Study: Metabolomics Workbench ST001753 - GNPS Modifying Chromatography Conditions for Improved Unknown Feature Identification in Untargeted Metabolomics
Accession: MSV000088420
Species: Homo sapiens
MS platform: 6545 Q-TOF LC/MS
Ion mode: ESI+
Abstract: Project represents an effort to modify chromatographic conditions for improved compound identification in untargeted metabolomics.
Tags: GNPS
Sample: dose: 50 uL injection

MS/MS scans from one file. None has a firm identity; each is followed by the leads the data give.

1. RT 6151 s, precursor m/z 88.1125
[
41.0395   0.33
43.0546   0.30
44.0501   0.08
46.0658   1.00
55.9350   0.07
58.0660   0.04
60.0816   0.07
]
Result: Tentative composition C5H14N+. This spectrum alone may not be enough to confirm it. Confidence 0.74.
Possible structures for C5H13N [M+H]+ (probability): 10% N-ethylpropan-1-amine, CCCNCC; 5% N,N-dimethylpropan-1-amine, CCCN(C)C; 3% N-ethylpropan-2-amine, CCNC(C)C; 82% not listed
Peak formulas, by exact mass: m/z 41.0395 C3H5+ (loss of C2H9N); m/z 43.0546 C3H7+ (loss of C2H7N); m/z 44.0501 C2H6N+ (loss of C3H8); m/z 46.0658 C2H8N+ (loss of C3H6); m/z 58.0660 C3H8N+ (loss of C2H6); m/z 60.0816 C3H10N+ (loss of C2H4)

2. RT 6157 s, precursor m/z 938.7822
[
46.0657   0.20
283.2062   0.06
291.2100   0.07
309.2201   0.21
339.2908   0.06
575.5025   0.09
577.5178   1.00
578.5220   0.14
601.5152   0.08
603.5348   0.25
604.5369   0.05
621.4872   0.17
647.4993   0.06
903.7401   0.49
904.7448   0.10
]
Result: Losses from the precursor: H2O + NH3 to 903.7401. Small ions: 46.0657 C2H8N+.

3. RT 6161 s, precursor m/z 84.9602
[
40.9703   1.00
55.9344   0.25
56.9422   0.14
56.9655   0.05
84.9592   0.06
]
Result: Likely inorganic or metal-containing ion. Confidence 0.80.

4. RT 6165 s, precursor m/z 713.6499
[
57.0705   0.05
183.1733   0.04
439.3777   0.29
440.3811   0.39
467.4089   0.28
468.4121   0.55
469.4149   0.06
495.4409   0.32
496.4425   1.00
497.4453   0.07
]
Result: Composition C43H86NO6+; not identified further. The selected precursor is its M+1 isotope peak.

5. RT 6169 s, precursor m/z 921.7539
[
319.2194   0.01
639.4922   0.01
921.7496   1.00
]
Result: Tentative composition C57H102NaO7+.

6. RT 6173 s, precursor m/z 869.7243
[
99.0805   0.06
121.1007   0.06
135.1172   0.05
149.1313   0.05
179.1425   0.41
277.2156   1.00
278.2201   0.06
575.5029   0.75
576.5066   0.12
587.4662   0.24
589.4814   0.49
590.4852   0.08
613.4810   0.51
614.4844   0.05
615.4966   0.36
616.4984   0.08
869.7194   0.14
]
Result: Tentative composition C55H97O7+.
Peak formulas, by exact mass: m/z 99.0805 C6H11O+; m/z 121.1007 C9H13+; m/z 135.1172 C10H15+; m/z 179.1425 C12H19O+; m/z 277.2156 C18H29O2+; m/z 575.5029 C37H67O4+; m/z 587.4662 C37H63O5+; m/z 589.4814 C37H65O5+; m/z 613.4810 C39H65O5+; m/z 615.4966 C39H67O5+; m/z 869.7194 C55H97O7+ (precursor)

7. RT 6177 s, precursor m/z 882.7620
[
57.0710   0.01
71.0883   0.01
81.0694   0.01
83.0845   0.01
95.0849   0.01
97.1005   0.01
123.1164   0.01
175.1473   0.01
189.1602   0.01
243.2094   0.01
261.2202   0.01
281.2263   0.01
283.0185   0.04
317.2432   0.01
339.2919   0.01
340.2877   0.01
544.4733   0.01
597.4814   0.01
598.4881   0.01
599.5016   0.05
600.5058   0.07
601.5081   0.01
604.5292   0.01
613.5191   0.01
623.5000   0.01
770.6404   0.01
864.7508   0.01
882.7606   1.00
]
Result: Small ions: 123.1164 C9H15+, 95.0849 C7H11+, 81.0694 C6H9+.

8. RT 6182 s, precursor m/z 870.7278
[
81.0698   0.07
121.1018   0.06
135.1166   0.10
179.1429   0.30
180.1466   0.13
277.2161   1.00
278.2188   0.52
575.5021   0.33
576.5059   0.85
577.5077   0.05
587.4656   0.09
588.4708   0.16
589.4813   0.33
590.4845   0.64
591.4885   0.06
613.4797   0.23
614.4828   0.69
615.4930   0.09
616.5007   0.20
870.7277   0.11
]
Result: Small ions: 135.1166 C10H15+, 81.0698 C6H9+.

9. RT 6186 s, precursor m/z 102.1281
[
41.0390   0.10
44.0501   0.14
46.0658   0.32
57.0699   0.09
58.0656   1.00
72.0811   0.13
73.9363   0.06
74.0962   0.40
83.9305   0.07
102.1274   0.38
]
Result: [M+H]+ of C6H15N, probably Triethylamine, CCN(CC)CC. Class: Organonitrogen compounds. Confidence 0.80.
Possible structures for C6H15N [M+H]+ (probability): 80% Triethylamine, CCN(CC)CC; 20% not listed
Peak formulas, by exact mass: m/z 41.0390 C3H5+ (loss of C3H11N); m/z 44.0501 C2H6N+ (loss of C4H10); m/z 46.0658 C2H8N+ (loss of C4H8); m/z 57.0699 C4H9+ (loss of C2H7N); m/z 58.0656 C3H8N+ (loss of C3H8); m/z 72.0811 C4H10N+ (loss of C2H6); m/z 74.0962 C4H12N+ (loss of C2H4); m/z 102.1274 C6H16N+ (precursor)

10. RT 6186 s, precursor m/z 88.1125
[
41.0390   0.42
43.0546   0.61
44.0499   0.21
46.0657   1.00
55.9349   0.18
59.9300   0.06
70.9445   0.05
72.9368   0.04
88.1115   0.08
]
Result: C5H14N+; most likely C5H13N as [M+H]+. No structure assigned. Class: Organonitrogen compounds. Confidence 0.89.
Possible structures for C5H13N [M+H]+ (probability): 16% N-ethylpropan-1-amine, CCCNCC; 8% N,N-dimethylpropan-1-amine, CCCN(C)C; 4% N-ethylpropan-2-amine, CCNC(C)C; 3% methanidyl-methyl-propan-2-ylazanium, [CH2-][NH+](C)C(C)C; 69% not listed
Peak formulas, by exact mass: m/z 41.0390 C3H5+ (loss of C2H9N); m/z 43.0546 C3H7+ (loss of C2H7N); m/z 44.0499 C2H6N+ (loss of C3H8); m/z 46.0657 C2H8N+ (loss of C3H6); m/z 88.1115 C5H14N+ (precursor)

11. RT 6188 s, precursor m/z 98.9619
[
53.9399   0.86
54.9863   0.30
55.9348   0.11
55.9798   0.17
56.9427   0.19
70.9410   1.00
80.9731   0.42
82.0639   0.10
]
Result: Likely inorganic or metal-containing ion. Confidence 0.80.

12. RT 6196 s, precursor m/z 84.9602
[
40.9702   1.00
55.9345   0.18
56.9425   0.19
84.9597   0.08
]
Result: Likely inorganic or metal-containing ion. Confidence 0.80.

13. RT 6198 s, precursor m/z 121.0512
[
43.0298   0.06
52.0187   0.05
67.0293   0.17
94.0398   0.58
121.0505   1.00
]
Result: [M+H]+ of C5H4N4, probably Purine, c1ncc2nc[nH]c2n1. Confidence 0.86.
Possible structures for C5H4N4 [M+H]+ (probability): 86% Purine, c1ncc2nc[nH]c2n1; 14% not listed
Peak formulas, by exact mass: m/z 52.0187 C3H2N+ (loss of C2H3N3); m/z 67.0293 C3H3N2+ (loss of C2H2N2); m/z 94.0398 C4H4N3+ (loss of HCN); m/z 121.0505 C5H5N4+ (precursor)

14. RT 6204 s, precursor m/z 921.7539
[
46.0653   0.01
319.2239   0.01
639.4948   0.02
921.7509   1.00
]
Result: Tentative composition C57H102NaO7+.
Peak formulas, by exact mass: m/z 319.2239 C18H32NaO3+; m/z 639.4948 C39H68NaO5+; m/z 921.7509 C57H102NaO7+ (precursor)

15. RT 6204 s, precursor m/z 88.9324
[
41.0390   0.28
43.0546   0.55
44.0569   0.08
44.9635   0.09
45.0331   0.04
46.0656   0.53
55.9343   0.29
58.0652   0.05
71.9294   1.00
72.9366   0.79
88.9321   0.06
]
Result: Probably not a sample metabolite as such: iron adduct ion, FeHO2+. Confidence 0.97.

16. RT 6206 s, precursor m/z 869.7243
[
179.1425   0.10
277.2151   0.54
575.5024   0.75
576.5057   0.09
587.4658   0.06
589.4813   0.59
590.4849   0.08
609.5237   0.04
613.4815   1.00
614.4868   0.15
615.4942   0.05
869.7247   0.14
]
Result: Tentative composition C55H97O7+.
Peak formulas, by exact mass: m/z 179.1425 C12H19O+; m/z 277.2151 C18H29O2+; m/z 575.5024 C37H67O4+; m/z 587.4658 C37H63O5+; m/z 589.4813 C37H65O5+; m/z 609.5237 C41H69O3+; m/z 613.4815 C39H65O5+; m/z 869.7247 C55H97O7+ (precursor)

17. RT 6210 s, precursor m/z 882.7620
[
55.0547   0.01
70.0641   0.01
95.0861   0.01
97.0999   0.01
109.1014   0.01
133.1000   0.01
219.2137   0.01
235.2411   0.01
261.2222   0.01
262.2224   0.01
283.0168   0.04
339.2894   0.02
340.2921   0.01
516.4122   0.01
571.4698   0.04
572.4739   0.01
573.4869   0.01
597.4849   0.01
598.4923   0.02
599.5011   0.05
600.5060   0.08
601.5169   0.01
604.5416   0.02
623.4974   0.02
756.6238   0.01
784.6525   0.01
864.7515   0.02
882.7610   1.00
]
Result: Small ions: 109.1014 C8H13+, 55.0547 C4H7+.

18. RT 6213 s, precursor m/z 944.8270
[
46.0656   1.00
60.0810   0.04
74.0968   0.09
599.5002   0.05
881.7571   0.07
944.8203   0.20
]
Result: Small ions: 74.0968 C4H12N+, 46.0656 C2H8N+.

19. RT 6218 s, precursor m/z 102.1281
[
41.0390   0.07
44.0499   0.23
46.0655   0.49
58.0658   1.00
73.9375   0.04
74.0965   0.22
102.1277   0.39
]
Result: [M+H]+ of C6H15N, probably Triethylamine, CCN(CC)CC. Class: Organonitrogen compounds. Confidence 0.80.
Possible structures for C6H15N [M+H]+ (probability): 80% Triethylamine, CCN(CC)CC; 20% not listed
Peak formulas, by exact mass: m/z 41.0390 C3H5+ (loss of C3H11N); m/z 44.0499 C2H6N+ (loss of C4H10); m/z 46.0655 C2H8N+ (loss of C4H8); m/z 58.0658 C3H8N+ (loss of C3H8); m/z 74.0965 C4H12N+ (loss of C2H4); m/z 102.1277 C6H16N+ (precursor)
